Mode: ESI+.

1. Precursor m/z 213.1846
- vs (over 50%): 88.0756
- s (15 to 50%): 55.0545 [C4H7+]	69.0699 [C5H9+]	81.0699 [C6H9+]	83.0854 [C6H11+]	95.0855 [C7H11+]
- m (4 to 15%): 57.0337 [C3H5O+]	57.0701 [C4H9+]	67.0543 [C5H7+]	70.0651	71.0490 [C4H7O+]	71.0855 [C5H11+]	79.0542 [C6H7+]	83.0490 [C5H7O+]	84.0442	91.0541 [C7H7+]	93.0698 [C7H9+]	97.0647 [C6H9O+]	97.1010 [C7H13+]	107.0857 [C8H11+]	109.1010 [C8H13+]	114.0548	121.1012	131.0816	135.1164 [C10H15+ (loss of C3H10O2)]	177.1634 [C13H21+ (loss of 2 H2O)]	195.1743 [C13H23O+ (loss of H2O)]	213.1843 [C13H25O2+ (precursor)]
- w (up to 4%): 72.0806	85.0646	99.0804	100.0391	109.0644	111.0441	111.0802	111.1167
Result: Composition C13H25O2+; not identified further. RT 0.2 min.

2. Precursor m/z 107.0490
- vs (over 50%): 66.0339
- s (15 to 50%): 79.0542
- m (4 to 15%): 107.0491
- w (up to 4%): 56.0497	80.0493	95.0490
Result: Ion formula probably C7H7O+. Some main peaks are unassigned, so the spectrum may be mixed. RT 0.1 min.

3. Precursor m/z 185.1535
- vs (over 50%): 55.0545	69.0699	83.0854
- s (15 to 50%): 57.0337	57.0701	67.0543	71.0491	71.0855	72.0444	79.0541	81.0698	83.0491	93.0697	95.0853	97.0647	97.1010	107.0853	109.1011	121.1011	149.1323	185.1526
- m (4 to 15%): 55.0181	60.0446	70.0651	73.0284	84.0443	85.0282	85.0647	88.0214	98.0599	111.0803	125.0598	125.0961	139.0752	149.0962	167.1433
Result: Mass differences fit H2O to 167.1433, 2 H2O to 149.1323. Fragments with one fitting formula: 167.1433 C11H19O+, 125.0961 C8H13O+, 111.0803 C7H11O+, 109.1011 C8H13+, 97.1010 C7H13+, 97.0647 C6H9O+, 95.0853 C7H11+, 85.0647 C5H9O+, 85.0282 C4H5O2+, 83.0854 C6H11+, 83.0491 C5H7O+, 81.0698 C6H9+, 73.0284 C3H5O2+, 71.0855 C5H11+, 71.0491 C4H7O+, 69.0699 C5H9+, 67.0543 C5H7+, 57.0701 C4H9+, 57.0337 C3H5O+, 55.0545 C4H7+, 55.0181 C3H3O+. Formula: undetermined. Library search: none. RT 0.2 min.

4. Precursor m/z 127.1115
- vs (over 50%): 67.0543 [C5H7+ (loss of C3H8O)]	69.9924
- s (15 to 50%): 57.0337 [C3H5O+ (loss of C5H10)]	57.0701 [C4H9+ (loss of C4H6O)]	81.0698 [C6H9+ (loss of C2H6O)]	85.0588	109.1012 [C8H13+ (loss of H2O)]
- m (4 to 15%): 53.0389 [C4H5+ (loss of C4H10O)]	55.0545 [C4H7+ (loss of C4H8O)]	56.0498	59.0493 [C3H7O+ (loss of C5H8)]	69.0699 [C5H9+ (loss of C3H6O)]	71.0491 [C4H7O+ (loss of C4H8)]	79.0541 [C6H7+ (loss of C2H8O)]	81.0334	83.0853 [C6H11+ (loss of C2H4O)]	84.0443	84.0555	85.0282	85.0526	85.0646 [C5H9O+ (loss of C3H6)]	99.0439	99.0552	109.0282	109.0647	110.0233	127.1116 [C8H15O+ (precursor)]
- w (up to 4%): 55.0419	69.0334	71.0126	81.0446	82.0285	82.0651	85.0394	109.0396
Result: Likely formula C8H14O ([M+H]+, ion C8H15O+). RT 0.1 min.
Candidates for C8H14O [M+H]+, with the chance of each: Oct-1-en-3-one, C=CC(=O)CCCCC, p=0.09; none of these, p=0.91

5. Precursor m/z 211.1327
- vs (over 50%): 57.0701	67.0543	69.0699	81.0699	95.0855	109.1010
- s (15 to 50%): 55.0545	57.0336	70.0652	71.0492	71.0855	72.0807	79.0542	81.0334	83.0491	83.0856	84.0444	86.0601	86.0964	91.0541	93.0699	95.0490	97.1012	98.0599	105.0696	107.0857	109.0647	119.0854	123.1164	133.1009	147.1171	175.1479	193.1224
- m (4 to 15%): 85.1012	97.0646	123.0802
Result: Mass differences fit H2O to 193.1224, CH2O2 + H2O to 147.1171. Fragments with one fitting formula: 147.1171 C11H15+, 133.1009 C10H13+, 123.1164 C9H15+, 123.0802 C8H11O+, 119.0854 C9H11+, 109.1010 C8H13+, 109.0647 C7H9O+, 107.0857 C8H11+, 105.0696 C8H9+, 97.1012 C7H13+, 97.0646 C6H9O+, 95.0855 C7H11+, 95.0490 C6H7O+, 93.0699 C7H9+, 91.0541 C7H7+, 86.0964 C5H12N+, 85.1012 C6H13+, 83.0856 C6H11+, 83.0491 C5H7O+, 81.0699 C6H9+, 81.0334 C5H5O+, 79.0542 C6H7+, 72.0807 C4H10N+, 71.0855 C5H11+, 71.0492 C4H7O+, 69.0699 C5H9+, 67.0543 C5H7+, 57.0701 C4H9+, 57.0336 C3H5O+, 55.0545 C4H7+. Formula: undetermined. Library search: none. RT 0.2 min.

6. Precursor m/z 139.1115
- vs (over 50%): 69.0335 [C4H5O+ (loss of C5H10)]	83.0490 [C5H7O+ (loss of C4H8)]	93.0697 [C7H9+ (loss of C2H6O)]	97.0647 [C6H9O+ (loss of C3H6)]	98.0473	139.1117 [C9H15O+ (precursor)]
- s (15 to 50%): 55.0545 [C4H7+ (loss of C5H8O)]	57.0211	67.0543 [C5H7+ (loss of C4H8O)]	69.0698 [C5H9+ (loss of C4H6O)]	79.0541 [C6H7+ (loss of C3H8O)]	81.0697 [C6H9+ (loss of C3H6O)]	95.0490 [C6H7O+ (loss of C3H8)]	95.0853 [C7H11+ (loss of C2H4O)]	111.0439	121.1009 [C9H13+ (loss of H2O)]
- m (4 to 15%): 53.0388 [C4H5+ (loss of C5H10O)]	55.0181 [C3H3O+ (loss of C6H12)]	56.0497	57.0337 [C3H5O+ (loss of C6H10)]	58.0289	65.0387 [C5H5+ (loss of C4H10O)]	70.0650	81.0334 [C5H5O+ (loss of C4H10)]	83.0853 [C6H11+ (loss of C3H4O)]	91.0541 [C7H7+ (loss of C2H8O)]	93.0445	97.0283	111.0552	111.0802 [C7H11O+ (loss of C2H4)]	121.0283	121.0647
- w (up to 4%): 57.0700	68.0497	81.0446	111.0914
Result: Composition C9H15O+; not identified further. RT 0.2 min.

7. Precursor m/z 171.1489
- vs (over 50%): 72.0443 [C3H6NO+ (loss of C6H13N)]	89.0708 [C3H9N2O+ (loss of C6H10)]	171.1488 [C9H19N2O+ (precursor)]
- s (15 to 50%): 74.0599 [C3H8NO+ (loss of C6H11N)]	83.0854 [C6H11+ (loss of C3H8N2O)]
- m (4 to 15%): 55.0545 [C4H7+]	81.0446 [C4H5N2+ (loss of C5H14O)]	84.0443 [C4H6NO+ (loss of C5H13N)]	100.1119 [C6H14N+ (loss of C3H5NO)]	130.0497	139.0500
- w (up to 4%): 56.0498	72.0807	92.0494 [C6H6N+ (loss of C3H13NO)]	93.0517	93.0577	94.0604	109.0396	111.0915
Result: Likely formula C9H18N2O ([M+H]+, ion C9H19N2O+). RT 0.4 min.
Candidates for C9H18N2O [M+H]+, with the chance of each: 3-Cyclohexyl-1,1-dimethylurea, CN(C)C(=O)NC1CCCCC1, p=0.27; none of these, p=0.73

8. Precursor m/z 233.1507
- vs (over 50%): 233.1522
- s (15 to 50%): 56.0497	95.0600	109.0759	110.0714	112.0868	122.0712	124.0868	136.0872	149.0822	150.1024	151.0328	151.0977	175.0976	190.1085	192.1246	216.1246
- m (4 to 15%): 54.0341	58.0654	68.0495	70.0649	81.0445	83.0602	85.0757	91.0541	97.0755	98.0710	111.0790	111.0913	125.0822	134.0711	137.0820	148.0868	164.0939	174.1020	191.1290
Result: Mass differences fit NH3 to 216.1246. Tentative formulas, best first: C11H17N6+ (score 0.74, explains 95%). Assuming C11H17N6+: fragment formulas: 216.1246 C11H14N5+, 192.1246 C9H14N5+, 191.1290 C10H15N4+, 190.1085 C9H12N5+, 175.0976 C9H11N4+, 174.1020 C10H12N3+, 151.0977 C7H11N4+, 150.1024 C8H12N3+, 149.0822 C7H9N4+, 148.0868 C8H10N3+, 137.0820 C6H9N4+, 136.0872 C7H10N3+, 134.0711 C7H8N3+, 125.0822 C5H9N4+, 124.0868 C6H10N3+, 122.0712 C6H8N3+, 112.0868 C5H10N3+, 111.0913 C6H11N2+, 110.0714 C5H8N3+, 109.0759 C6H9N2+, 98.0710 C4H8N3+, 97.0755 C5H9N2+, 95.0600 C5H7N2+, 91.0541 C7H7+, 85.0757 C4H9N2+, 83.0602 C4H7N2+, 81.0445 C4H5N2+, 70.0649 C4H8N+, 68.0495 C4H6N+, 58.0654 C3H8N+, 56.0497 C3H6N+, 54.0341 C3H4N+. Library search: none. RT 0.4 min.

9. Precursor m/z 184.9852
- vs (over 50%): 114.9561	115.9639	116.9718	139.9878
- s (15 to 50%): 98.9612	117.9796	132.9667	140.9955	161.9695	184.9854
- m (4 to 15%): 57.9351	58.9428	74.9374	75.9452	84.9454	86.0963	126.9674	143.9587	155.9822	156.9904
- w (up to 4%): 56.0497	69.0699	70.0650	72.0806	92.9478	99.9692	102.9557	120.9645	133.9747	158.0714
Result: Likely inorganic or metal-containing ion. RT 0.4 min.

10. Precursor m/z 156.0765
- vs (over 50%): 69.0448 [C3H5N2+ (loss of C3H5NO2)]	110.0712 [C5H8N3+ (loss of CH2O2)]
- m (4 to 15%): 56.0498 [C3H6N+]	59.0605 [C2H7N2+ (loss of C4H3NO2)]	68.0495 [C4H6N+ (loss of C2H4N2O2)]	70.0651 [C4H8N+ (loss of C2H2N2O2)]	72.0808 [C4H10N+ (loss of C2N2O2)]	81.0447 [C4H5N2+ (loss of C2H5NO2)]	84.0556 [C3H6N3+ (loss of C3H4O2)]	85.0398 [C3H5N2O+ (loss of C3H5NO)]	86.0964	88.0393 [C3H6NO2+ (loss of C3H4N2)]	97.0759 [C5H9N2+ (loss of CHNO2)]	98.0473	98.0964	111.0914	113.0709 [C5H9N2O+ (loss of HNCO)]	114.0662 [C4H8N3O+ (loss of C2H2O)]	115.0499 [C4H7N2O2+ (loss of C2H3N)]	124.0503 [C5H6N3O+ (loss of CH4O)]	156.0764 [C6H10N3O2+ (precursor)]
- w (up to 4%): 55.0543	58.0652	69.0698	73.0759	74.0599	83.0603	86.0600	111.0554	112.0867	113.1070	124.0866	128.1069	138.1026	139.0741	139.1228
Result: Likely formula C6H9N3O2 ([M+H]+, ion C6H10N3O2+). RT 0.4 min.
Candidates for C6H9N3O2 [M+H]+, with the chance of each: histidine, NC(Cc1c[nH]cn1)C(=O)O, p=0.11; 3-(1-Pyrazolyl)-alanine, NC(Cn1cccn1)C(=O)O, p=0.07; 2-(pyrazol-1-ylamino)propanoic acid, CC(Nn1cccn1)C(=O)O, p=0.07; none of these, p=0.75

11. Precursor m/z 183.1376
- vs (over 50%): 67.0543 [C5H7+]	72.0807	81.0698 [C6H9+]	95.0854 [C7H11+ (loss of C4H8O2)]
- s (15 to 50%): 55.0545 [C4H7+]	57.0701 [C4H9+]	69.0699 [C5H9+]	71.0492 [C4H7O+]	79.0542 [C6H7+]	84.0443	85.0647 [C5H9O+ (loss of C6H10O)]	91.0540 [C7H7+ (loss of C4H12O2)]	93.0698 [C7H9+ (loss of C4H10O2)]	95.0490 [C6H7O+ (loss of C5H12O)]	105.0334	109.1010 [C8H13+ (loss of C3H6O2)]	119.0855 [C9H11+ (loss of C2H8O2)]	123.0439	123.0801 [C8H11O+ (loss of C3H8O)]	137.0961 [C9H13O+ (loss of C2H6O)]	147.1169 [C11H15+ (loss of 2 H2O)]	155.0811	165.0910
- m (4 to 15%): 57.0338 [C3H5O+]	70.0651	71.0856 [C5H11+]	81.0334 [C5H5O+]	83.0490 [C5H7O+]	83.0854 [C6H11+]	99.0442 [C5H7O2+ (loss of C6H12)]	105.0695 [C8H9+ (loss of C3H10O2)]	109.0645 [C7H9O+ (loss of C4H10O)]	123.1163 [C9H15+ (loss of C2H4O2)]	137.0596	165.0767	165.1269 [C11H17O+ (loss of H2O)]
Result: Composition C11H19O2+; not identified further. RT 0.2 min.

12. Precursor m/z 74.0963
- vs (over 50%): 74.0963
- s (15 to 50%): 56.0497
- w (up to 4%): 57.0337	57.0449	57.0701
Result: Ion formula probably C4H12N+. RT 0.4 min.

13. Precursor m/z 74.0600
- vs (over 50%): 56.0497 [C3H6N+ (loss of H2O)]	74.0600 [C3H8NO+ (precursor)]
- m (4 to 15%): 57.0337 [C3H5O+ (loss of NH3)]
- w (up to 4%): 57.0701
Result: [M+H]+ of C3H7NO; best candidate, uncertain: Aminoacetone, CC(=O)CN. RT 0.3 min.
Candidates for C3H7NO [M+H]+, with the chance of each: Aminoacetone, CC(=O)CN, p=0.52; none of these, p=0.48

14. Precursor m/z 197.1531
- vs (over 50%): 113.0820	137.0820	179.0927
- s (15 to 50%): 55.0545 [C4H7+]	57.0701 [C4H9+]	67.0543 [C5H7+]	69.0699 [C5H9+]	81.0699 [C6H9+]	84.0444	95.0602	95.0854 [C7H11+]	109.1010 [C8H13+ (loss of C4H8O2)]	155.0929
- m (4 to 15%): 57.0337 [C3H5O+]	70.0652	71.0491 [C4H7O+]	71.0854 [C5H11+]	72.0809	79.0542 [C6H7+]	81.0332 [C5H5O+]	83.0489 [C5H7O+]	83.0856 [C6H11+]	85.0283 [C4H5O2+]	86.0601	91.0541 [C7H7+]	93.0698 [C7H9+]	95.0491 [C6H7O+]	96.0553	105.0698 [C8H9+ (loss of C4H12O2)]	107.0856 [C8H11+ (loss of C4H10O2)]	109.0647 [C7H9O+ (loss of C5H12O)]	119.0855 [C9H11+ (loss of C3H10O2)]	133.1014 [C10H13+ (loss of C2H8O2)]	161.1327 [C12H17+ (loss of 2 H2O)]	179.1429 [C12H19O+ (loss of H2O)]	197.1503
Result: Composition C12H21O2+; not identified further. RT 0.2 min.

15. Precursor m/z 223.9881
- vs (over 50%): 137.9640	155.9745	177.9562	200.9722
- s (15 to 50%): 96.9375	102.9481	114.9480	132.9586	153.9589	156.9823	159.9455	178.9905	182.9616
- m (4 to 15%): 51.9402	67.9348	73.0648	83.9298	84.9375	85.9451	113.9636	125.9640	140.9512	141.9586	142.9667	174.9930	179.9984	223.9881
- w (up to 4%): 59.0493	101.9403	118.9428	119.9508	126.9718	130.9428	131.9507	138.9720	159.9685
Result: Likely inorganic or metal-containing ion. RT 0.3 min.

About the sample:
Mass spectrometer: Q Exactive
Run type: blank
Method: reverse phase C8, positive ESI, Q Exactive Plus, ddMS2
Study: Mice GIMap Large-Intestine Positive
Accession: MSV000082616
